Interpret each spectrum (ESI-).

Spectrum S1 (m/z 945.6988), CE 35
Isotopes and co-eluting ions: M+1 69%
881.681[100] "C55H93O8- (CH2O2 + H2O lost)"
682.617[38]
450.295[35]
281.247[72] "C18H33O2-"
255.232[50] "C16H31O2-"
253.216[33] "C16H29O2-"
242.106[39]
193.195[38] "C14H25-"
112.985[30]
Which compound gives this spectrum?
Tentative composition C56H97O11-. A better scan would help confirm this. Confidence 0.87. Eluted at 531 s.

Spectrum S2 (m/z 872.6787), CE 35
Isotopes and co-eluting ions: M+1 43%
826.675[100] "C48H92NO9- (CH2O2 lost)"
586.276[16]
420.384[24] "C27H50NO2-"
346.956[16]
202.225[12]
186.910[12]
98.898[7]
What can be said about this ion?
Tentative composition C49H94NO11-. Confidence 0.55. Eluted at 532 s.

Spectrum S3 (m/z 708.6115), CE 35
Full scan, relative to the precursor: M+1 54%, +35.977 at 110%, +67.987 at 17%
662.611[100] "C42H80NO4- (CH2O2 lost)"
632.601[16] "C41H78NO3- (C2H4O3 lost)"
406.373[8]
390.375[10] "C26H48NO-"
376.342[8] "C21H46NO4-"
182.233[7]
113.016[8]
What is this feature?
Tentative composition C43H82NO6-. Confidence 0.83. Eluted at 532 s.

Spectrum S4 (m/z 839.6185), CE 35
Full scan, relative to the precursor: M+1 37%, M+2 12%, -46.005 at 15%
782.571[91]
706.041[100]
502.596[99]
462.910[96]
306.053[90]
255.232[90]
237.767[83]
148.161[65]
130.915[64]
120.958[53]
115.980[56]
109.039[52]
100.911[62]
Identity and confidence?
Tentative composition C45H89N2NaO8P-. Another ion of the same compound would help confirm this. Eluted at 533 s.

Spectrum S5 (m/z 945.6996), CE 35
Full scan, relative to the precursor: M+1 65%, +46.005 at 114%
899.694[51] "C55H95O9- (CH2O2 lost)"
727.546[37] "C45H75O7-"
355.684[39]
336.050[33]
307.023[38]
281.247[100] "C18H33O2-"
255.232[79] "C16H31O2-"
245.110[29]
190.961[26]
180.068[35]
174.838[33]
159.873[28]
112.985[28]
110.045[20]
99.129[16]
What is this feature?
Tentative composition C56H97O11-. A better scan would help confirm this. Confidence 0.87. Eluted at 534 s.

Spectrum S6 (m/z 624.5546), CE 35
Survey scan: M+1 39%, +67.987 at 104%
618.696[10]
585.135[10]
578.549[100] "C37H72NO3- (CH2O2 lost)"
336.325[13] "C22H42NO-"
304.243[10]
276.025[9]
258.873[11]
258.857[10]
121.889[10]
Best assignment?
Tentative composition C38H74NO5-. Confidence 0.81. Eluted at 534 s.

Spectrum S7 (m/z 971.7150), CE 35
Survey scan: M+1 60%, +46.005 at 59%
907.698[62] "C57H95O8- (CH2O2 + H2O lost)"
300.796[23]
281.247[100] "C18H33O2-"
279.232[34] "C18H31O2-"
266.941[25]
194.006[20]
138.934[16]
120.084[16]
96.098[12]
Identity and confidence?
Tentative composition C58H99O11-. Eluted at 535 s.

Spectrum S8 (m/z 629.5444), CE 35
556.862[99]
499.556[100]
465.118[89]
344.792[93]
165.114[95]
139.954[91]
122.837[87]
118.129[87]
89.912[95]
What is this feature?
Reads as inorganic or metal-containing ion. Confidence 0.65. Eluted at 535 s.

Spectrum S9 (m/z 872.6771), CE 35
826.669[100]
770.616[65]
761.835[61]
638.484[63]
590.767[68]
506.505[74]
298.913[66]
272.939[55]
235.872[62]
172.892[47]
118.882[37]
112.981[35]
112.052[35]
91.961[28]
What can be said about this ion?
Tentative composition C49H94NO11-. A better scan would help confirm this. Much of the strong signal is not assigned to this ion. Eluted at 535 s.

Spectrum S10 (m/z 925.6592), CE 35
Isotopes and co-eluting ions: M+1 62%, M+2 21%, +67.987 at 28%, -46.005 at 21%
857.673[5]
819.579[6]
797.650[100]
797.563[4]
790.865[4]
756.033[3]
609.262[3]
527.627[3]
415.698[3]
404.392[3]
320.360[3]
273.898[3]
168.042[11]
143.901[2]
122.111[2]
112.985[97] "C2H2NaO4-"
What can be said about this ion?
Tentative composition C49H95N2NaO10P-. Another ion of the same compound would help confirm this. Confidence 0.89. Eluted at 536 s.

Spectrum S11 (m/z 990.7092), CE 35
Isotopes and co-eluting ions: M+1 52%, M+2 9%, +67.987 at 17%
944.699[100] "C52H98NO13- (CH2O2 lost)"
782.645[3]
764.638[4]
620.596[8] "C40H78NO3-"
364.355[4]
281.247[3]
113.024[3]
104.970[3]
Which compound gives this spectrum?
Likely formula C52H99NO13 ([M+HCOO]-, ion C53H100NO15-). A better scan would help confirm this. Confidence 0.70. Eluted at 536 s.

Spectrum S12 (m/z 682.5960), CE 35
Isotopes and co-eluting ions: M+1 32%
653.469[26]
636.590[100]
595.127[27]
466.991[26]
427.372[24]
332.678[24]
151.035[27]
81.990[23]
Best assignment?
Tentative composition C41H80NO6-. Much of the strong signal is not assigned to this ion. Eluted at 536 s.

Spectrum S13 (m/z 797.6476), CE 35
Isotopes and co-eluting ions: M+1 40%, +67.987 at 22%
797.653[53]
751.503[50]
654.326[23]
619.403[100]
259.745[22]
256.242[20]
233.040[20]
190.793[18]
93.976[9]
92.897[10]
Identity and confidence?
Ion formula C46H90N2O6P-; adduct and structure open. Another ion of the same compound would help confirm this. Much of the strong signal is not assigned to this ion. Eluted at 537 s.

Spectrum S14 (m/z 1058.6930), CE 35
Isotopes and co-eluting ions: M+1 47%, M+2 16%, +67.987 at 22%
966.676[72]
891.717[71]
836.510[100]
366.219[57]
336.954[69]
335.210[59]
313.216[62]
296.999[59]
282.064[60]
112.985[73] "C2H2NaO4-"
Annotation?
Tentative composition C54H101NNaO17-. Another ion of the same compound would help confirm this. Confidence 0.74. Eluted at 537 s.

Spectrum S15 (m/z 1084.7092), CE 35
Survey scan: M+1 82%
970.707[100]
909.829[55]
800.629[63]
495.720[57]
487.323[53]
228.060[56]
112.985[52] "C2H2NaO4-"
109.148[35]
Best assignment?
Tentative composition C56H103NNaO17-. Another ion of the same compound would help confirm this. Confidence 0.90. Eluted at 537 s.

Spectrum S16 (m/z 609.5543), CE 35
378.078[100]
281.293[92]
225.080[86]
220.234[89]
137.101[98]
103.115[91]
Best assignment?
Tentative composition C37H73N2O4-. A better scan would help confirm this. Much of the strong signal is not assigned to this ion. Eluted at 538 s.

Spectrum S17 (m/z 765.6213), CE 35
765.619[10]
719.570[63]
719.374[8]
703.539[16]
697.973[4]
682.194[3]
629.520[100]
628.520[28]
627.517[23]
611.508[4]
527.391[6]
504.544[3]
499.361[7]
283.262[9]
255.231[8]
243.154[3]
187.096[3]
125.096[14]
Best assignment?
Tentative composition C46H85O8-. Much of the strong signal is not assigned to this ion. The spectrum may be mixed. Eluted at 538 s.

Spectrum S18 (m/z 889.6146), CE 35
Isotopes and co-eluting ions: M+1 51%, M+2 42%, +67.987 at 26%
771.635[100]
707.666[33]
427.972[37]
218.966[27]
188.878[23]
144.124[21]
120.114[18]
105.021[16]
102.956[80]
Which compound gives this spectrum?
No formula scored well. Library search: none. Eluted at 540 s.

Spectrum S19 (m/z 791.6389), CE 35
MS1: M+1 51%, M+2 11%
791.636[100] "precursor"
745.598[82] "C46H81O7- (C2H6O lost)"
745.400[63]
655.550[79] "C39H75O7- (C9H12O lost)"
627.518[34] "C37H71O7- (C11H16O lost)"
559.225[14]
527.393[35] "C30H55O7-"
525.377[49] "C30H53O7-"
499.359[17] "C28H51O7-"
309.276[18] "C20H37O2-"
283.262[49] "C18H35O2-"
281.247[46] "C18H33O2-"
261.134[19] "C12H21O6-"
211.754[12]
139.936[10]
125.096[78] "C8H13O-"
97.065[11] "C6H9O-"
87.037[9]
Which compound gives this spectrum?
Tentative composition C48H87O8-. Eluted at 540 s.

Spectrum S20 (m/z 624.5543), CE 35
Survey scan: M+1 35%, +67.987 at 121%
578.550[100] "C37H72NO3- (CH2O2 lost)"
497.763[14]
171.143[14]
132.936[15]
90.081[12]
Which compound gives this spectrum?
Tentative composition C38H74NO5-. Likely class: Sphingolipids. Confidence 0.81. Eluted at 540 s.

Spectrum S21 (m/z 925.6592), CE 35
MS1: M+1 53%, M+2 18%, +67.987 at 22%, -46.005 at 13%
797.650[100]
735.331[4]
340.132[3]
312.222[3]
299.025[3]
287.737[3]
281.246[3]
247.218[3]
230.951[3]
174.223[3]
168.042[8]
128.909[3]
126.931[2]
125.108[2]
112.985[100] "C2H2NaO4-"
Best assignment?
Tentative composition C49H95N2NaO10P-. Another ion of the same compound would help confirm this. Confidence 0.62. Eluted at 542 s.

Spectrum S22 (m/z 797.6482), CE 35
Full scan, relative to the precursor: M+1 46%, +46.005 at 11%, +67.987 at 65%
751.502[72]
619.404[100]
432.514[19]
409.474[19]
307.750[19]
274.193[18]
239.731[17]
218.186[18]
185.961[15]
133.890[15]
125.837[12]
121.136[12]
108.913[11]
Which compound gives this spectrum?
Ion formula C46H90N2O6P-; adduct and structure open. Another ion of the same compound would help confirm this. Much of the strong signal is not assigned to this ion. Eluted at 543 s.

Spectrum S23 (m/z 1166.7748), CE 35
1139.786[18]
1120.767[100] "C59H110NO18- (CH2O2 lost)"
1017.698[18]
542.926[17]
520.027[19]
517.039[18]
490.286[19] "C20H44NO12-"
282.287[16]
225.111[16] "C12H17O4-"
210.062[15] "C6H12NO7-"
174.955[36]
167.010[14]
152.926[17]
150.031[12]
127.827[11]
120.041[12]
Best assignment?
Tentative composition C60H112NO20-. A better scan would help confirm this. Confidence 0.73. Eluted at 543 s.

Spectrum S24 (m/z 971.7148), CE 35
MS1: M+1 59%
925.710[89] "C57H97O9- (CH2O2 lost)"
907.698[100] "C57H95O8- (CH2O2 + H2O lost)"
819.642[43] "C53H87O6- (C5H12O5 lost)"
749.764[39]
534.891[42]
461.451[42]
398.662[50]
367.014[40]
281.246[80] "C18H33O2-"
279.231[88] "C18H31O2-"
233.874[35]
200.801[37]
158.978[51] "CH3O9-"
104.095[27]
Best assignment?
Tentative composition C58H99O11-. A better scan would help confirm this. Confidence 0.80. Eluted at 544 s.

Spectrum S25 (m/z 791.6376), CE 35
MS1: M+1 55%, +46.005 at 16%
791.637[96] "precursor"
745.598[53] "C46H81O7- (C2H6O lost)"
745.397[17]
655.550[84] "C39H75O7- (C9H12O lost)"
627.515[17] "C37H71O7- (C11H16O lost)"
527.394[59] "C30H55O7-"
525.377[48] "C30H53O7-"
515.500[8] "C32H67O4-"
405.670[6]
283.263[47] "C18H35O2-"
281.247[39] "C18H33O2-"
261.133[18] "C12H21O6-"
243.122[9] "C12H19O5-"
187.096[20] "C9H15O4-"
161.160[5]
147.110[5]
125.096[100] "C8H13O-"
123.081[7] "C8H11O-"
Best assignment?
Tentative composition C48H87O8-. Eluted at 546 s.

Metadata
Organism or sample type: Homo sapiens
MS platform: Obitrap ID-X Tribrid
Method: HILIC, negative ESI, metabolomics
Time: 2-10 days (fresh, pre-placement)
Decomposition stage: Fresh
Material: tibial bone
Clinical group: deceased body donor
Title: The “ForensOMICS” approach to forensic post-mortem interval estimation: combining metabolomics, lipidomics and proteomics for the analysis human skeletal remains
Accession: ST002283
